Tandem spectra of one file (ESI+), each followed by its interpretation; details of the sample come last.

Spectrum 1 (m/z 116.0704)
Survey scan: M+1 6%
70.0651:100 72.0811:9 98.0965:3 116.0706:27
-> C5H10NO2+; most likely C5H9NO2 as [M+H]+. No structure assigned. Class: Carboxylic acids and derivatives. Estimated probability 0.76. Retention 8.4 min. Collision energy 50.
Chance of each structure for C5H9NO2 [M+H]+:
- Proline, O=C(O)C1CCCN1 37%
- other 63%
Assigned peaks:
- 116.0706 C5H10NO2+ precursor
- 72.0811 C4H10N+
- 70.0651 C4H8N+

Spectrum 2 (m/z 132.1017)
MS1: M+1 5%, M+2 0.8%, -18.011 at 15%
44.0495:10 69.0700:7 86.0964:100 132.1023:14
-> [M+H]+ of C6H13NO2; probably Leucine, CC(C)CC(N)C(=O)O or a near isomer. Class: Carboxylic acids and derivatives. Estimated probability 0.82. Retention 8.3 min. Collision energy 50.
Chance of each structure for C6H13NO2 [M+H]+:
- Leucine, CC(C)CC(N)C(=O)O 82%
- other 18%
Assigned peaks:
- 132.1023 C6H14NO2+ precursor
- 86.0964 C5H12N+
- 69.0700 C5H9+
- 44.0495 C2H6N+

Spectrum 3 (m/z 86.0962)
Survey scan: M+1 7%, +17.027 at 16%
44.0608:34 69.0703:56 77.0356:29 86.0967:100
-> Composition C5H12N+; not identified further. May be an in-source fragment. Retention 8.3 min. Collision energy 50.

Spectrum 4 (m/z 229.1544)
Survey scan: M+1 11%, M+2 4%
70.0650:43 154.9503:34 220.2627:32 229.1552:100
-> Composition C11H21N2O3+; not identified further. This scan alone may not settle the call. Retention 8.4 min. Collision energy 50.

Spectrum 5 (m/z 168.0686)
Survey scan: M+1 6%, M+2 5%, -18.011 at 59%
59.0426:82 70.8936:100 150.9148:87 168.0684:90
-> Best ion formula, uncertain: C5H14NO3S+. This scan alone may not settle the call. Some main peaks are unassigned, so the spectrum may be mixed. Retention 8.4 min. Collision energy 50.

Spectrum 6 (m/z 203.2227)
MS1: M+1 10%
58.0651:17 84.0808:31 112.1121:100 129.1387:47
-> Best structure, with high confidence: Spermine, NCCCNCCCCNCCCN (C10H26N4, [M+H]+). Some main peaks are unassigned, so the spectrum may be mixed. Retention 8.3 min. Collision energy 50.

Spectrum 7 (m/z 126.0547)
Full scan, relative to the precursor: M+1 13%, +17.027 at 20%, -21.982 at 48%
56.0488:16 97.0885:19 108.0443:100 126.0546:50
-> C6H8NO2+; most likely C6H7NO2 as [M+H]+. No structure assigned. Estimated probability 0.78. Retention 8.4 min. Collision energy 50.
Assigned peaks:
- 126.0546 C6H8NO2+ precursor
- 108.0443 C6H6NO+
- 56.0488 C3H6N+

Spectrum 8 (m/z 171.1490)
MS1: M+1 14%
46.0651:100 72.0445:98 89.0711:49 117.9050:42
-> C9H19N2O+; most likely C9H18N2O as [M+H]+. No structure assigned. Class: Organic carbonic acids and derivatives. Estimated probability 0.82. Retention 8.4 min. Collision energy 50.
Chance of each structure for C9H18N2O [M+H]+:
- 3-Cyclohexyl-1,1-dimethylurea, CN(C)C(=O)NC1CCCCC1 15%
- other 85%
Assigned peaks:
- 89.0711 C3H9N2O+
- 72.0445 C3H6NO+
- 46.0651 C2H8N+

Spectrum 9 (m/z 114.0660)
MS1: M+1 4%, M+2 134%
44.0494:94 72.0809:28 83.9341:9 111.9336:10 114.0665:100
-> C4H8N3O+; most likely C4H7N3O as [M+H]+. No structure assigned. Estimated probability 0.83. Retention 8.4 min. Collision energy 50.
Chance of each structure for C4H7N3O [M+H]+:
- Creatinine, CN1CC(=O)NC1=N 34%
- other 66%
Assigned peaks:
- 114.0665 C4H8N3O+ precursor
- 44.0494 C2H6N+

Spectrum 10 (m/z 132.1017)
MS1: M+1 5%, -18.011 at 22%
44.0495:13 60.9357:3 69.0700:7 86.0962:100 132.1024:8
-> [M+H]+ of C6H13NO2; probably Leucine, CC(C)CC(N)C(=O)O or a near isomer. Class: Carboxylic acids and derivatives. Estimated probability 0.82. Retention 8.4 min. Collision energy 50.
Chance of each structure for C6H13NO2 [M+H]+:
- Leucine, CC(C)CC(N)C(=O)O 82%
- other 18%
Assigned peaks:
- 132.1024 C6H14NO2+ precursor
- 86.0962 C5H12N+
- 69.0700 C5H9+
- 44.0495 C2H6N+

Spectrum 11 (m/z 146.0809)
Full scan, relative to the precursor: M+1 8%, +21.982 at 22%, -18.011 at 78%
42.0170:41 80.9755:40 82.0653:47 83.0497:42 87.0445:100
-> Composition C6H12NO3+; not identified further. Estimated probability 1.00. Retention 8.4 min. Collision energy 50.
Chance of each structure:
- Furaneol, CC1=C(O)C(=O)C(C)O1 as [M+NH4]+ 30%
- 4-amino-5-oxohexanoic acid, CC(=O)C(N)CCC(=O)O as [M+H]+ 8%
- 5-amino-3-oxohexanoate, CC(N)CC(=O)CC(=O)O as [M+H]+ 8%
- other 54%
Assigned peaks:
- 87.0445 C4H7O2+
- 83.0497 C5H7O+
- 82.0653 C5H8N+

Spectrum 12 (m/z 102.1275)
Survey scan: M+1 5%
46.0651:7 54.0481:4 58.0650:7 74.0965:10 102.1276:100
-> [M+H]+ of C6H15N, probably Triethylamine, CCN(CC)CC. Class: Organonitrogen compounds. Estimated probability 0.71. Retention 8.3 min. Collision energy 50.
Chance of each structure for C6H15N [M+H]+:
- Triethylamine, CCN(CC)CC 71%
- other 29%
Assigned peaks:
- 102.1276 C6H16N+ precursor
- 74.0965 C4H12N+
- 58.0650 C3H8N+
- 46.0651 C2H8N+

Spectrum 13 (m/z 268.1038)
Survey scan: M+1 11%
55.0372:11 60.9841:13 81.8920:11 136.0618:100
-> Best ion formula, uncertain: C10H14N5O4+. Estimated probability 0.88. Retention 8.4 min. Collision energy 50.
Chance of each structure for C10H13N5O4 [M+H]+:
- 2-(hydroxymethyl)-5-(2-imino-1H-purin-9-yl)oxolane-3,4-diol, N=c1nc2c(c[nH]1)ncn2C1OC(CO)C(O)C1O 16%
- Adenosine, Nc1ncnc2c1ncn2C1OC(CO)C(O)C1O 5%
- 2-(6-aminopurin-9-yl)oxane-3,4,5-triol, Nc1ncnc2c1ncn2C1OCC(O)C(O)C1O 4%
- other 75%
Assigned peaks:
- 136.0618 C5H6N5+

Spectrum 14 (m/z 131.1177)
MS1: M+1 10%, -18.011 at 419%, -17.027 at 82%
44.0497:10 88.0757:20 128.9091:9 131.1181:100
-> C6H15N2O+; most likely C6H14N2O as [M+H]+. No structure assigned. Estimated probability 0.78. Retention 8.4 min. Collision energy 50.
Assigned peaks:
- 131.1181 C6H15N2O+ precursor
- 88.0757 C4H10NO+
- 44.0497 C2H6N+

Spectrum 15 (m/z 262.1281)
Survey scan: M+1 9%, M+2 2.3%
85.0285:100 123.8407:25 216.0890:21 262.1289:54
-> Best ion formula, uncertain: C11H20NO6+. Estimated probability 0.79. Retention 8.4 min. Collision energy 50.
Assigned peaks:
- 262.1289 C11H20NO6+ precursor
- 85.0285 C4H5O2+

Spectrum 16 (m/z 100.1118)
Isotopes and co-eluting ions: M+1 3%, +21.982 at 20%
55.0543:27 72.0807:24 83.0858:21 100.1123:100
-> C6H14N+; most likely C6H13N as [M+H]+. No structure assigned. Class: Organonitrogen compounds. Estimated probability 0.88. Retention 8.3 min. Collision energy 50.
Chance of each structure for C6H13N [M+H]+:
- Cyclohexylamine, NC1CCCCC1 12%
- 2,2,3,3-tetramethylaziridine, CC1(C)NC1(C)C 4%
- other 84%
Assigned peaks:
- 100.1123 C6H14N+ precursor
- 83.0858 C6H11+
- 72.0807 C4H10N+
- 55.0543 C4H7+

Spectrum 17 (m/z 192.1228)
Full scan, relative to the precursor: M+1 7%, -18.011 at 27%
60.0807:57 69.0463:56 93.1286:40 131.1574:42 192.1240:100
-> Best ion formula, uncertain: C8H18NO4+. Retention 8.4 min. Collision energy 50.

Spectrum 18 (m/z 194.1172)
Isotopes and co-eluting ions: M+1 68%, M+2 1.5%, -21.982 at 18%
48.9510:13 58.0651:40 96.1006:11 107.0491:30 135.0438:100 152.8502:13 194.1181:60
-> Precursor loses C3H9N to 135.0438. Low-mass fragments fit 107.0491 C7H7O+, 58.0651 C3H8N+. Retention 8.3 min. Collision energy 50.

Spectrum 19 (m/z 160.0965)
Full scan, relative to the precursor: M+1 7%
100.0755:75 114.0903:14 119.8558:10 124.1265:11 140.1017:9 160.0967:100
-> C7H14NO3+; most likely C7H13NO3 as [M+H]+. No structure assigned. Estimated probability 0.79. Retention 8.4 min. Collision energy 50.
Chance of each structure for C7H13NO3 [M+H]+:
- methyl 5-hydroxypiperidine-2-carboxylate, COC(=O)C1CCC(O)CN1 10%
- C2:0 N-Acyl 5-aminovaleric acid, CC(=O)NCCCCC(=O)O 5%
- (3-amino-4-oxopentyl) acetate, CC(=O)OCCC(N)C(C)=O 3%
- other 82%
Assigned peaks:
- 160.0967 C7H14NO3+ precursor
- 114.0903 C6H12NO+
- 100.0755 C5H10NO+

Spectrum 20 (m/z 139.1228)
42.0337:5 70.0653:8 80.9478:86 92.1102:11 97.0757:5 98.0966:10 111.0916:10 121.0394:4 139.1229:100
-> Best ion formula, uncertain: C8H15N2+. The spectrum may be mixed. Retention 8.4 min. Collision energy 50.

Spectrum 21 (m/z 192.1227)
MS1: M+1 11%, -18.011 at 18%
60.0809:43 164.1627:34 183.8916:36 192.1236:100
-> Best ion formula, uncertain: C8H18NO4+. Retention 8.3 min. Collision energy 50.

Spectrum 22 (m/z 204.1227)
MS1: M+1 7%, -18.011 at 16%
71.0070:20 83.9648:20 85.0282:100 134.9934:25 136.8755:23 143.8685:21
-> Composition C9H18NO4+; not identified further. Some main peaks are unassigned, so the spectrum may be mixed. Retention 8.3 min. Collision energy 50.

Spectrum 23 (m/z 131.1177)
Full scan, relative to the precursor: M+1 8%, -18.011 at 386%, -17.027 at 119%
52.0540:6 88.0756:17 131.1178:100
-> Composition C6H15N2O+; not identified further. This scan alone may not settle the call. Estimated probability 0.98. Retention 8.3 min. Collision energy 50.
Assigned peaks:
- 131.1178 C6H15N2O+ precursor
- 88.0756 C4H10NO+

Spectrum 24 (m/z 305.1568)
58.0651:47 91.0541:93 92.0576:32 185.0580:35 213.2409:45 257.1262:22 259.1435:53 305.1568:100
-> Low-mass fragments fit 91.0541 C7H7+, 58.0651 C3H8N+. Often a marker: 91.0541 (benzyl or tropylium); isomers are possible. The spectrum may be mixed. Retention 8.5 min. Collision energy 50.

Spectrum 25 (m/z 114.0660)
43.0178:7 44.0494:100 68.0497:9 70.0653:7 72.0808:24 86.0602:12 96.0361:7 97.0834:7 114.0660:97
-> [M+H]+ of C4H7N3O, probably Creatinine, CN1CC(=O)NC1=N. Class: Carboxylic acids and derivatives. Estimated probability 0.85. The spectrum may be mixed. Retention 8.3 min. Collision energy 50.
Chance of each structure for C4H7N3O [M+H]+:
- Creatinine, CN1CC(=O)NC1=N 85%
- other 15%
Assigned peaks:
- 114.0660 C4H8N3O+ precursor
- 44.0494 C2H6N+
- 43.0178 C2H3O+

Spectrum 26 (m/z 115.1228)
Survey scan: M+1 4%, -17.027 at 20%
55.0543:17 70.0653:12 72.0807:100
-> C6H15N2+; most likely C6H14N2 as [M+H]+. No structure assigned. Estimated probability 0.74. Retention 8.4 min. Collision energy 50.
Chance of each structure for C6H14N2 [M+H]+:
- 2,4,5-trimethylimidazolidine, CC1NC(C)C(C)N1 5%
- 2-methyl-1,3-diazepane, CC1NCCCCN1 4%
- N'-ethenylbutane-1,4-diamine, C=CNCCCCN 4%
- 2-(aziridin-1-yl)-2-methylpropan-1-amine, CC(C)(CN)N1CC1 3%
- other 84%
Assigned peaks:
- 72.0807 C4H10N+
- 70.0653 C4H8N+
- 55.0543 C4H7+

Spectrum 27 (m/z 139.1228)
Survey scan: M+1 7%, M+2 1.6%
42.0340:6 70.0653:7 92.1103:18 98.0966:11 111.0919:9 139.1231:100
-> Composition C8H15N2+; not identified further. Estimated probability 0.99. Retention 8.4 min. Collision energy 50.
Assigned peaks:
- 139.1231 C8H15N2+ precursor
- 111.0919 C6H11N2+
- 98.0966 C6H12N+
- 70.0653 C4H8N+
- 42.0340 C2H4N+

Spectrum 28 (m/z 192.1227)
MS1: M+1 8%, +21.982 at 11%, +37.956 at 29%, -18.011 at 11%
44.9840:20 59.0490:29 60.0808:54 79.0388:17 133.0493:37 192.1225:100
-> C8H18NO4+; most likely C8H17NO4 as [M+H]+. No structure assigned. Estimated probability 0.76. Retention 8.3 min. Collision energy 50.
Assigned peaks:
- 192.1225 C8H18NO4+ precursor
- 133.0493 C5H9O4+
- 79.0388 C2H7O3+
- 60.0808 C3H10N+
- 59.0490 C3H7O+

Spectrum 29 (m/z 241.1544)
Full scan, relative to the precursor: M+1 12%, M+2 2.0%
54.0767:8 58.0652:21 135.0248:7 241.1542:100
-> Best ion formula, uncertain: C12H21N2O3+. Estimated probability 0.89. Retention 8.4 min. Collision energy 50.
Assigned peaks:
- 241.1542 C12H21N2O3+ precursor
- 58.0652 C3H8N+

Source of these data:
Sample origin: Homo sapiens (uninfected)
Instrument: Thermo Orbitrap Exploris 240
Sample metadata: dose: 41 µM; time: 8 h; material: red blood cells; health: uninfected; chromatography: HILIC; Atlantis Premier BEH Z-HILIC (100 x 2.1mm, 1.7um)
Project: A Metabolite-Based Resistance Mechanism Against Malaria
